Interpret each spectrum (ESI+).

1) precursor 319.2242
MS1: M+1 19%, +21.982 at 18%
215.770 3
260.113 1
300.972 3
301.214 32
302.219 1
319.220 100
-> Ranked ion formulas (unconfirmed): C15H31N2O5+ 0.22. Neutral losses: H2O to 301.214. It comes off at 8.0 min. Collision energy 40.

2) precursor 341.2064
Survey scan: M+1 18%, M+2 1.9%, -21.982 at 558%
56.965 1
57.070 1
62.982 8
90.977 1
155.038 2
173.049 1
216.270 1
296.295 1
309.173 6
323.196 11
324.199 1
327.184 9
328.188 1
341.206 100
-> Neutral losses: H2O to 323.196. Fragments with one fitting formula: 57.070 C4H9+. It comes off at 8.0 min. Collision energy 40.

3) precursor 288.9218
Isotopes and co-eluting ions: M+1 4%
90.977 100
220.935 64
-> Likely inorganic or metal-containing ion. It comes off at 8.0 min. Collision energy 40.

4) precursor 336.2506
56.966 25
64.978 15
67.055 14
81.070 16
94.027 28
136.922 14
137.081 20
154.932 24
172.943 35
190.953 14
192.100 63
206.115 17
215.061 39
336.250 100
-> Fragments with one fitting formula: 81.070 C6H9+, 67.055 C5H7+. The spectrum may be mixed. It comes off at 8.0 min. Collision energy 40.

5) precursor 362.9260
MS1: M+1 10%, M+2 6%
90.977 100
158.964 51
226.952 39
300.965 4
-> Likely inorganic or metal-containing ion. It comes off at 8.0 min. Collision energy 40.

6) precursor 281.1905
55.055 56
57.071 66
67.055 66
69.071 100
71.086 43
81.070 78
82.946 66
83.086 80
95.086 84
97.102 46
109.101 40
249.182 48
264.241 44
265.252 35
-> Fragments with one fitting formula: 109.101 C8H13+, 97.102 C7H13+, 95.086 C7H11+, 83.086 C6H11+, 81.070 C6H9+, 71.086 C5H11+, 69.071 C5H9+, 67.055 C5H7+, 57.071 C4H9+, 55.055 C4H7+. The spectrum may be mixed. It comes off at 8.0 min. Collision energy 40.

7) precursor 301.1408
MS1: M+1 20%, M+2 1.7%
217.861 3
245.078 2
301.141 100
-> The ion is C16H22NaO4+. This scan alone may not settle the call. It comes off at 8.0 min. Collision energy 40.

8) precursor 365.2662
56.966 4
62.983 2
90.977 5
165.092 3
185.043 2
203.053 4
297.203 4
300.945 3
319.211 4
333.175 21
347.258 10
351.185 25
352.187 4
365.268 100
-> Ion formula probably C20H38NaO4+. This spectrum alone may not be enough to confirm it. The spectrum may be mixed. It comes off at 8.0 min. Collision energy 40.

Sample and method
Sample origin: Triticum aestivum
Mass spectrometer: Thermo Q Exactive HF-X Orbitrap
Material: grain
Strain: Zhoumai 22
Extract: 80% methanol
Method: positive polarity, C18
Run details: chromatography: Reversed phase; Thermo Hypersil GOLD C18 (100 x 2.1mm, 1.9um); sample source: wheat grains
Dataset: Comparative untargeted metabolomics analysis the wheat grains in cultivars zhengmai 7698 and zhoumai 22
